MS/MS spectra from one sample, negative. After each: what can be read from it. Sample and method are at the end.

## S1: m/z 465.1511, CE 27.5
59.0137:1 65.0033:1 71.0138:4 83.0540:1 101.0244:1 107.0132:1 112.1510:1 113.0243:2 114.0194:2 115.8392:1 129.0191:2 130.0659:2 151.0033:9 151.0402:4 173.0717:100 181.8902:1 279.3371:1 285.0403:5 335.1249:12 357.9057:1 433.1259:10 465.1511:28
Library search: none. Tentative formulas, best first: C21H25N2O10- (82% of fragment height). The first would be C21H26N2O10 as [M-H]-. Under C21H25N2O10-: fragments: 433.1259 C20H21N2O9-, 335.1249 C16H19N2O6-, 285.0403 C15H9O6-, 173.0717 C10H9N2O-, 151.0402 C8H7O3-, 71.0138 C3H3O2-. Precursor loses CH4O to 433.1259.

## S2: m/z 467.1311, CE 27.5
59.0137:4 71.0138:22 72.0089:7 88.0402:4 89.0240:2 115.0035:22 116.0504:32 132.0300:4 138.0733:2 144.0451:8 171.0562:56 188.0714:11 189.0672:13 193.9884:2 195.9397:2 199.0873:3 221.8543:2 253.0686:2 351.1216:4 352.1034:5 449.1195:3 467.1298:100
Ion formula probably C20H23N2O11-. (p = 0.64).
Ranked candidates for C20H24N2O11 [M-H]-: O=C(O)CC(NC(=O)CC1C(=O)N(C2OC(CO)C(O)C(O)C2O)c2ccccc21)C(=O)O 0.16 | O=C(CC1C(=O)Nc2ccccc21)NC(CC(=O)OC1OC(CO)C(O)C(O)C1O)C(=O)O (in silico) 0.08 | other 0.76
Peak formulas, by exact mass: 467.1298: C20H23N2O11- precursor | 449.1195: C20H21N2O10- loss of H2O | 352.1034: C16H18NO8- loss of C4H5NO3 | 351.1216: C16H19N2O7- loss of C4H4O4 | 199.0873: C12H11N2O- | 189.0672: C10H9N2O2- | 188.0714: C11H10NO2- | 171.0562: C10H7N2O- | 144.0451: C9H6NO- | 132.0300: C4H6NO4- | 116.0504: C8H6N- | 115.0035: C4H3O4- | 89.0240: C3H5O3- | 88.0402: C3H6NO2- | 72.0089: C2H2NO2- | 71.0138: C3H3O2- | 59.0137: C2H3O2-

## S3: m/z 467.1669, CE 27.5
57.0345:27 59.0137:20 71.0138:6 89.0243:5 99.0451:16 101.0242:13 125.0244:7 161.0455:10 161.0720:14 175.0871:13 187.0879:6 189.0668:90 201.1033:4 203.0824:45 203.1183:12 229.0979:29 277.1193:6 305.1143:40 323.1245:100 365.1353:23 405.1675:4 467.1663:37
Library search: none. Tentative formulas, best first: C21H27N2O10- (100% of fragment height). The first would be C21H28N2O10 as [M-H]-. Under C21H27N2O10-: fragments: 405.1675 C20H25N2O7-, 365.1353 C17H21N2O7-, 323.1245 C15H19N2O6-, 305.1143 C15H17N2O5-, 277.1193 C14H17N2O4-, 229.0979 C13H13N2O2-, 203.1183 C12H15N2O-, 203.0824 C11H11N2O2-, 201.1033 C12H13N2O-, 189.0668 C10H9N2O2-, 187.0879 C11H11N2O-, 175.0871 C10H11N2O-, 161.0720 C9H9N2O-, 161.0455 C6H9O5-, 125.0244 C6H5O3-, 101.0242 C4H5O3-, 99.0451 C5H7O2-, 89.0243 C3H5O3-, 71.0138 C3H3O2-, 59.0137 C2H3O2-, 57.0345 C3H5O-. Precursor loses C6H10O5 to 305.1143.

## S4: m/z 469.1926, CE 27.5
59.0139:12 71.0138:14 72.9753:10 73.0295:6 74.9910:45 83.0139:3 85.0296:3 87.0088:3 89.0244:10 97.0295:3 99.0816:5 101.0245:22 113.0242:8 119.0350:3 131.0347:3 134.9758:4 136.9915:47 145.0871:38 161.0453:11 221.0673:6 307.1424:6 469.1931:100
C19H33O13-; most likely C19H34O13 as [M-H]-. No structure assigned. (p = 0.78).
Ranked candidates for C19H34O13 [M-H]-: COC1CC(O)OC(C)C1OC1OC(COC2OC(C)C(O)C(O)C2O)C(O)C(O)C1O 0.10 | COC1OC(CO)CC(OC2OC(C)C(O)CC2O)C1OC1OC(CO)C(O)C(O)C1O 0.09 | other 0.81
Peak formulas, by exact mass: 469.1931: C19H33O13- precursor | 221.0673: C8H13O7- | 161.0453: C6H9O5- | 145.0871: C7H13O3- | 131.0347: C5H7O4- | 119.0350: C4H7O4- | 113.0242: C5H5O3- | 101.0245: C4H5O3- | 99.0816: C6H11O- | 97.0295: C5H5O2- | 89.0244: C3H5O3- | 87.0088: C3H3O3- | 85.0296: C4H5O2- | 83.0139: C4H3O2- | 73.0295: C3H5O2- | 71.0138: C3H3O2- | 59.0139: C2H3O2-

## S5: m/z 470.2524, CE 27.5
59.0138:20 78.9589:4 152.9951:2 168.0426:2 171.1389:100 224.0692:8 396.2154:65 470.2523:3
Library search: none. Tentative formulas, best first: C20H41NO9P- (95% of fragment height). Under C20H41NO9P-: fragment formulas: 396.2154 C17H35NO7P-, 224.0692 C7H15NO5P-, 171.1389 C10H19O2-, 78.9589 O3P-, 59.0138 C2H3O2-.

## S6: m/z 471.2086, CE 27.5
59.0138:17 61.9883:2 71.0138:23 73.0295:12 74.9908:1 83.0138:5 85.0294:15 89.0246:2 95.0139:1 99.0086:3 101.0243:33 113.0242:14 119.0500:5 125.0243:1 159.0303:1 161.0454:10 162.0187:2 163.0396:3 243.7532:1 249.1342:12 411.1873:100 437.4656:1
C19H35O13-; most likely C17H32O11 as [M+CH3COO]-. No structure assigned. (p = 0.86).
Peak formulas, by exact mass: 411.1873: C17H31O11- loss of C2H4O2 | 249.1342: C11H21O6- | 161.0454: C6H9O5- | 119.0500: C8H7O- | 113.0242: C5H5O3- | 101.0243: C4H5O3- | 85.0294: C4H5O2- | 83.0138: C4H3O2- | 73.0295: C3H5O2- | 71.0138: C3H3O2- | 59.0138: C2H3O2-

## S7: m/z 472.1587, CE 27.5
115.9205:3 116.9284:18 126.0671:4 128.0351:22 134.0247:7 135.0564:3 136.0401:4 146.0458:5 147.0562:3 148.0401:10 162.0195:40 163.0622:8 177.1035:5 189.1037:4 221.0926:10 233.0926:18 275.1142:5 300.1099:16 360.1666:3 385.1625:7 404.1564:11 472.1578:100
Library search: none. Tentative formulas, best first: C20H22N7O7- (90% of fragment height); C19H26N3O11- (85% of fragment height). Small ions: 128.0351 C5H6NO3-, 126.0671 C5H8N3O-.

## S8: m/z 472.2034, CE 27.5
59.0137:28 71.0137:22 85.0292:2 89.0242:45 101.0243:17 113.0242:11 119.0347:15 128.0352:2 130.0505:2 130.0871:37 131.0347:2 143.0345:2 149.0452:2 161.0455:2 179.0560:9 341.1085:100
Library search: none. No formula scored well. Small ions: 113.0242 C5H5O3-, 101.0243 C4H5O3-, 89.0242 C3H5O3-, 71.0137 C3H3O2-, 59.0137 C2H3O2-. Possible markers: 89.0242 (lactate).

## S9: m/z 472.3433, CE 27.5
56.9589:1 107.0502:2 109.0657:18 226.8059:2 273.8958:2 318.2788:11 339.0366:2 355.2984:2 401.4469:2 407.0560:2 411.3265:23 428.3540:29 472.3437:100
Ion formula probably C29H46NO4-. (p = 0.90).
Peak formulas, by exact mass: 472.3437: C29H46NO4- precursor | 428.3540: C28H46NO2- loss of CO2 | 411.3265: C28H43O2- loss of CH3NO2 | 109.0657: C7H9O- | 107.0502: C7H7O-

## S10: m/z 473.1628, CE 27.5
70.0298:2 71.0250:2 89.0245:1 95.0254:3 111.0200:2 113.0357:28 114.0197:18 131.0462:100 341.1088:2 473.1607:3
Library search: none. No formula scored well. Small ions: 114.0197 C4H4NO3-, 113.0357 C4H5N2O2-.

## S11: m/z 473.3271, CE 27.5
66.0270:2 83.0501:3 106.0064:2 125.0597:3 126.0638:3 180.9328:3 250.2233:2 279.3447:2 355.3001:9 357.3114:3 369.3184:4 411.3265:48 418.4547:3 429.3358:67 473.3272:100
Composition C29H45O5-; not identified further.

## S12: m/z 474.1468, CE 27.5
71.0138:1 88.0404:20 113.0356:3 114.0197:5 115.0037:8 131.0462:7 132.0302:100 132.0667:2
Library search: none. No formula scored well. Small ions: 115.0037 C4H3O4-, 88.0404 C3H6NO2-.

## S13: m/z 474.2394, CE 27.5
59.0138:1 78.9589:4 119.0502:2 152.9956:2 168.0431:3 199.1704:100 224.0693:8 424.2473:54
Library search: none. Tentative formulas, best first: C19H42NO8P2- (100% of fragment height).

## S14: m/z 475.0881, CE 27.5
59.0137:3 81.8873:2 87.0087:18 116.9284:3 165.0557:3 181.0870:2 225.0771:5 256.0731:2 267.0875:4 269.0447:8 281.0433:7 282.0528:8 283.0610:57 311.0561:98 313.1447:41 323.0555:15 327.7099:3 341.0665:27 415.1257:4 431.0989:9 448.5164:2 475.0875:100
Tentatively Cc1c(C(=O)O)c(O)cc2c1C(=O)c1c(cc(O)c(C3OC(CO)C(O)C(O)C3O)c1O)C2=O or a related isomer (C22H20O12, [M-H]-). (p = 0.50).
Ranked candidates for C22H20O12 [M-H]-: Cc1c(C(=O)O)c(O)cc2c1C(=O)c1c(cc(O)c(C3OC(CO)C(O)C(O)C3O)c1O)C2=O 0.39 | Cc1c(C(=O)O)c(O)cc2c1C(=O)c1cc(C3OC(CO)C(O)C(O)C3O)c(O)c(O)c1C2=O 0.07 | other 0.54
Peak formulas, by exact mass: 475.0875: C22H19O12- precursor | 431.0989: C21H19O10- loss of CO2 | 341.0665: C18H13O7- loss of C4H6O5 | 323.0555: C18H11O6- loss of C4H8O6 | 311.0561: C17H11O6- loss of C5H8O6 | 283.0610: C16H11O5- loss of C6H8O7 | 269.0447: C15H9O5- | 225.0771: C11H13O5- | 87.0087: C3H3O3-

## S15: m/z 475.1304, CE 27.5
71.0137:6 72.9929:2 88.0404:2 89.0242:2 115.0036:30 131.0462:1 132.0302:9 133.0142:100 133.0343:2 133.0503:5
Ion formula probably C16H27O16-. (p = 0.51).
Peak formulas, by exact mass: 133.0503: C5H9O4- | 133.0142: C4H5O5- | 115.0036: C4H3O4- | 71.0137: C3H3O2-

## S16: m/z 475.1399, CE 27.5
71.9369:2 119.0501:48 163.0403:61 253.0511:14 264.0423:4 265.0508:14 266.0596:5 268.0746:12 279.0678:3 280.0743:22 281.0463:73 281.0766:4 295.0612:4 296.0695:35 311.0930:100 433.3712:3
Ion formula probably C27H23O8-. (p = 0.83).
Peak formulas, by exact mass: 311.0930: C18H15O5- loss of C9H8O3 | 296.0695: C17H12O5-• | 295.0612: C17H11O5- loss of C10H12O3 | 281.0463: C16H9O5- loss of C11H14O3 | 280.0743: C17H12O4-• | 268.0746: C16H12O4-• | 265.0508: C16H9O4- | 253.0511: C15H9O4- | 163.0403: C9H7O3- | 119.0501: C8H7O-

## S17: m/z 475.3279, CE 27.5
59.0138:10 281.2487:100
[M+HCOO]- of C24H46O6; probably Diglyceryl monooleate, CCCCCCCCC=CCCCCCCCC(=O)OCC(O)COCC(O)CO or a near isomer. (p = 0.70).
Ranked candidates for C24H46O6 [M+HCOO]-: Diglyceryl monooleate, CCCCCCCCC=CCCCCCCCC(=O)OCC(O)COCC(O)CO 0.70 | other 0.30
Peak formulas, by exact mass: 281.2487: C18H33O2- loss of C7H14O6 | 59.0138: C2H3O2-

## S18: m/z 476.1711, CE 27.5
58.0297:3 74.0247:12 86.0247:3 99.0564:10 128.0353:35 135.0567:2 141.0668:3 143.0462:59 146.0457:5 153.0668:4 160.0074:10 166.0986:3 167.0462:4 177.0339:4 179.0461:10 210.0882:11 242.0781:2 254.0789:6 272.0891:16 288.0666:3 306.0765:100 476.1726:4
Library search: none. Tentative formulas, best first: C19H30N3O9S- (100% of fragment height). Small ions: 143.0462 C5H7N2O3-, 128.0353 C5H6NO3-, 99.0564 C4H7N2O-, 74.0247 C2H4NO2-.

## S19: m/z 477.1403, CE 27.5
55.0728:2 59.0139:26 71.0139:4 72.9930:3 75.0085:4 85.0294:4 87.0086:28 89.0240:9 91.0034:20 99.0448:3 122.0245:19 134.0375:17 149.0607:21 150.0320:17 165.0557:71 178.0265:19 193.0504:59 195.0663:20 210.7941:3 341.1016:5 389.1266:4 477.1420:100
C23H25O11-; most likely C23H26O11 as [M-H]-. No structure assigned. (p = 0.73).
Ranked candidates for C23H26O11 [M-H]-: COc1cc(C=CC(=O)OCc2cc(O)ccc2C2(O)C(O)OC(CO)C(O)C2O)ccc1O 0.26 | other 0.74
Peak formulas, by exact mass: 477.1420: C23H25O11- precursor | 195.0663: C10H11O4- | 193.0504: C10H9O4- | 178.0265: C9H6O4-• | 165.0557: C9H9O3- | 150.0320: C8H6O3-• | 149.0607: C9H9O2- | 134.0375: C8H6O2-• | 99.0448: C5H7O2- | 91.0034: C2H3O4- | 89.0240: C3H5O3- | 87.0086: C3H3O3- | 85.0294: C4H5O2- | 75.0085: C2H3O3- | 71.0139: C3H3O2- | 59.0139: C2H3O2-

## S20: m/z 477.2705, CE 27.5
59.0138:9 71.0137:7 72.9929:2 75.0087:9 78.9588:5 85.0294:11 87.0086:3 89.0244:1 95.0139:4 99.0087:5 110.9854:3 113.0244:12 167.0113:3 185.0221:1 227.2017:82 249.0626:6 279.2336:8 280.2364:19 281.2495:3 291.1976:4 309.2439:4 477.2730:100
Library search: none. No formula scored well. Small ions: 113.0244 C5H5O3-, 99.0087 C4H3O3-, 85.0294 C4H5O2-, 75.0087 C2H3O3-, 71.0137 C3H3O2-, 59.0138 C2H3O2-.

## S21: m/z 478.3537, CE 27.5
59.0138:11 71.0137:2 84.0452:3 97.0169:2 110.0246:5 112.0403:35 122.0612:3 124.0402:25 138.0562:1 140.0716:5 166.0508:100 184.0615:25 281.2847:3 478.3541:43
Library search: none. No formula scored well. Small ions: 140.0716 C7H10NO2-, 124.0402 C6H6NO2-, 112.0403 C5H6NO2-, 59.0138 C2H3O2-.

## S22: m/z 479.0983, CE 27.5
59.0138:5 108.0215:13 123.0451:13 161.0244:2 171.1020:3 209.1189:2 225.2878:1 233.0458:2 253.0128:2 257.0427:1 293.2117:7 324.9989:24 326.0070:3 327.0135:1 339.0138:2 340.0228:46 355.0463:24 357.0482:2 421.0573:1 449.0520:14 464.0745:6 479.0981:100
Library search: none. Tentative formulas, best first: C25H19O10- (85% of fragment height). The first would be C25H20O10 as [M-H]-. Under C25H19O10-: peaks explained: 449.0520 C23H13O10-, 355.0463 C18H11O8-, 233.0458 C12H9O5-, 123.0451 C7H7O2-, 59.0138 C2H3O2-.

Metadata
Organism listed for the study: Oryza sativa
MS platform: Q Exactive
Dataset: Reference metabolome of Oryza sativa, several tissues, redundant spectra removed
